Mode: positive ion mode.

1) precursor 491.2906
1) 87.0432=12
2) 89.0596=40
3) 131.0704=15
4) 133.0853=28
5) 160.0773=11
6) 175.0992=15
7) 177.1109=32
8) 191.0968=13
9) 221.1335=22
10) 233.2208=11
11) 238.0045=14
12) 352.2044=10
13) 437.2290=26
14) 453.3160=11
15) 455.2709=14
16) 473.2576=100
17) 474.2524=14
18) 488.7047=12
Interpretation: Fragments with one fitting formula: 131.0704 C6H11O3+, 89.0596 C4H9O2+, 87.0432 C4H7O2+. Commonly read as 89.0596 (polyethylene glycol unit), though other structures fit. Eluted at 2.9 min.

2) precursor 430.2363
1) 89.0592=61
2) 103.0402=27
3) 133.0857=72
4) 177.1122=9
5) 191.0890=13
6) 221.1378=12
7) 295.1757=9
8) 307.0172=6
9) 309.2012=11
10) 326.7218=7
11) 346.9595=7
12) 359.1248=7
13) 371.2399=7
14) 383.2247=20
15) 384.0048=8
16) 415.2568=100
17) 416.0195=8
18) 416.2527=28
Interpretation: Fragments with one fitting formula: 89.0592 C4H9O2+. Commonly read as 89.0592 (polyethylene glycol unit), though other structures fit. Eluted at 2.8 min.

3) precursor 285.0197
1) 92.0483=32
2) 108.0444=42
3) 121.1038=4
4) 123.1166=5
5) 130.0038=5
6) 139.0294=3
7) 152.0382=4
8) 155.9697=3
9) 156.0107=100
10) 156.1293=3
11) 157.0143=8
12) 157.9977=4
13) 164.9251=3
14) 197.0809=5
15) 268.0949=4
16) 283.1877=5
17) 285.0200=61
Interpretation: [M+H]+ of C10H9ClN4O2S, probably Sulfachloropyridazine, Nc1ccc(S(=O)(=O)Nc2ccc(Cl)nn2)cc1. Estimated probability 0.89. Eluted at 2.9 min.
Chance of each structure for C10H9ClN4O2S [M+H]+: Sulfachloropyridazine, Nc1ccc(S(=O)(=O)Nc2ccc(Cl)nn2)cc1 (89%); Sulfaclozine, Nc1ccc(S(=O)(=O)Nc2cncc(Cl)n2)cc1 (4%); none of these (7%)
Fragment ions: m/z 92.0483 C6H6N+; m/z 108.0444 C6H6NO+; m/z 156.0107 C6H6NO2S+; m/z 285.0200 C10H10ClN4O2S+ (precursor)

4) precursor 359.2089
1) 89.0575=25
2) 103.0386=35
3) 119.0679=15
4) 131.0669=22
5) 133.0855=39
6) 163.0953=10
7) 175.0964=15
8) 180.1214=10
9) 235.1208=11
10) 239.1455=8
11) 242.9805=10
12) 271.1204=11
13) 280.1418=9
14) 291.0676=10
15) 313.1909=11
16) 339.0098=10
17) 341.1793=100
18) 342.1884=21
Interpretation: Likely magnesium adduct ion: MgC17H35O4S+. Estimated probability 0.81. Eluted at 2.5 min.

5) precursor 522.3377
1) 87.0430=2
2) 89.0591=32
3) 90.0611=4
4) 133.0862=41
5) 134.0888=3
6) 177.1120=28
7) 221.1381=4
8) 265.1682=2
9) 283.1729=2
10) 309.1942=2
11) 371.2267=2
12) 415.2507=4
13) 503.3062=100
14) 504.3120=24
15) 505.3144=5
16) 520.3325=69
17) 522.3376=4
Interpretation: Fragments with one fitting formula: 133.0862 C6H13O3+, 89.0591 C4H9O2+. Commonly read as 133.0862 (polyethylene glycol unit), 89.0591 (polyethylene glycol unit), though other structures fit. Eluted at 2.9 min.

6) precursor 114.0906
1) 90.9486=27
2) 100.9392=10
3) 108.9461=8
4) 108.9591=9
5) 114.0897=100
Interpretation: Composition C6H12NO+; not identified further. This scan alone may not settle the call. Eluted at 1.9 min.

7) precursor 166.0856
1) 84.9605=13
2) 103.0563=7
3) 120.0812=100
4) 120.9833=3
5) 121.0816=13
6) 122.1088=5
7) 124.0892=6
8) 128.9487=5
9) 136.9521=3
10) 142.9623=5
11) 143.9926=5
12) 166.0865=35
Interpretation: [M+H]+ of C9H11NO2: Phenylalanine, NC(Cc1ccccc1)C(=O)O. This scan alone may not settle the call. Estimated probability 0.90. Eluted at 1.0 min.
Chance of each structure for C9H11NO2 [M+H]+: Phenylalanine, NC(Cc1ccccc1)C(=O)O (90%); none of these (10%)
Fragment ions: m/z 120.0812 C8H10N+ phenylalanine immonium; m/z 166.0865 C9H12NO2+ (precursor)

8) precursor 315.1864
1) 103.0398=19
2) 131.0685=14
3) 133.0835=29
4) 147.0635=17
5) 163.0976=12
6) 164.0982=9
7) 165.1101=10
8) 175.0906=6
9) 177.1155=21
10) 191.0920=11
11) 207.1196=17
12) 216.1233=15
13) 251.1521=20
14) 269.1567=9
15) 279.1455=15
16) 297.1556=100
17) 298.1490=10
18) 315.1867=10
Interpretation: Likely magnesium adduct ion: MgC15H31O3S+. Estimated probability 0.50. Eluted at 2.3 min.

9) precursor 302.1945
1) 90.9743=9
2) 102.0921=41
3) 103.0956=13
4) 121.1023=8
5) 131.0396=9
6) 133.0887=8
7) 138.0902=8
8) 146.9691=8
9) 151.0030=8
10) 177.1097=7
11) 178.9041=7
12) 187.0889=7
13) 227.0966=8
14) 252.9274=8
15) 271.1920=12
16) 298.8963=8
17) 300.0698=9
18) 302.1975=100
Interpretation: Best ion formula, uncertain: C15H28NO5+. This scan alone may not settle the call. Eluted at 2.1 min.

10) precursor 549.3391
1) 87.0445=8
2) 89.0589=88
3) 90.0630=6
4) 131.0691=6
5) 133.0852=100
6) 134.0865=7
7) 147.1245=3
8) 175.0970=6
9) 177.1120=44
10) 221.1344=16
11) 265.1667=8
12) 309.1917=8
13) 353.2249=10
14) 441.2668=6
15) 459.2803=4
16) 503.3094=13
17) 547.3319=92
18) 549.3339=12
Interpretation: Fragments with one fitting formula: 89.0589 C4H9O2+, 87.0445 C4H7O2+. Commonly read as 89.0589 (polyethylene glycol unit), though other structures fit. Eluted at 3.0 min.

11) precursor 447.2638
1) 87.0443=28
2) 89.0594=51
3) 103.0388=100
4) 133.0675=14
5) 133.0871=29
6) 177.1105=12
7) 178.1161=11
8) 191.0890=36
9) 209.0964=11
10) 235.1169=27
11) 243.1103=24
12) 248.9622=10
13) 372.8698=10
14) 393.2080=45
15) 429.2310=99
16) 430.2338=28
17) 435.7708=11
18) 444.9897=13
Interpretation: Best ion formula, uncertain: C28H35N2O3+. Estimated probability 0.60. Eluted at 2.7 min.
Fragment ions: m/z 87.0443 C4H7O2+; m/z 103.0388 C4H7O3+; m/z 209.0964 C15H13O+; m/z 393.2080 C28H27NO+•; m/z 429.2310 C28H31NO3+•

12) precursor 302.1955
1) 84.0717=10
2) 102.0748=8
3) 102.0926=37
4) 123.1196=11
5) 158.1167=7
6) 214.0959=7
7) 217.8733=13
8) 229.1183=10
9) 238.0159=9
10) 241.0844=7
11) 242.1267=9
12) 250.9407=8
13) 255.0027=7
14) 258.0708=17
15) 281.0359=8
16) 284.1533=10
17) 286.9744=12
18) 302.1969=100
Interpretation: Best ion formula, uncertain: C15H28NO5+. This scan alone may not settle the call. Eluted at 2.1 min.

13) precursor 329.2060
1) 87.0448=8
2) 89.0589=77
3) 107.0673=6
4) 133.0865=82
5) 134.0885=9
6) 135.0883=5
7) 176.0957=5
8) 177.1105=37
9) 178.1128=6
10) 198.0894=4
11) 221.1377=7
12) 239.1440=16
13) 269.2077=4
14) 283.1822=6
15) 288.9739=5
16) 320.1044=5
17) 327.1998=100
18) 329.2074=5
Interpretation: Fragments with one fitting formula: 133.0865 C6H13O3+, 89.0589 C4H9O2+, 87.0448 C4H7O2+. Commonly read as 133.0865 (polyethylene glycol unit), 89.0589 (polyethylene glycol unit), though other structures fit. Eluted at 2.5 min.

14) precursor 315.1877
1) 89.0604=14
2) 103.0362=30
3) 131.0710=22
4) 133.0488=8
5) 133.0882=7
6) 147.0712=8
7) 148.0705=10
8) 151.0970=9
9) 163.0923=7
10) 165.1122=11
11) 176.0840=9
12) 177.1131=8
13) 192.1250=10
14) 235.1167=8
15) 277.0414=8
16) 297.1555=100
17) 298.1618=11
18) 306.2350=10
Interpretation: Fragments with one fitting formula: 89.0604 C4H9O2+. Eluted at 2.3 min.

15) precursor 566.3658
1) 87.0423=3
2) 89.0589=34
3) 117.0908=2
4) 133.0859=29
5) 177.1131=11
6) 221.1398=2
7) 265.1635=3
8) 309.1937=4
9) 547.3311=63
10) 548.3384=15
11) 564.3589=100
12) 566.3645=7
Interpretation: Fragments with one fitting formula: 133.0859 C6H13O3+, 89.0589 C4H9O2+. Commonly read as 133.0859 (polyethylene glycol unit), 89.0589 (polyethylene glycol unit), though other structures fit. Eluted at 3.0 min.

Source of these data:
Organism: Homo sapiens
Instrument: maXis impact HD
Method: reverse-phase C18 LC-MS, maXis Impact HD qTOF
Extract: 90% ethanol-water
Material: stool (fecal swab)
Title: American Gut Phase 1 - Metabolomics
MassIVE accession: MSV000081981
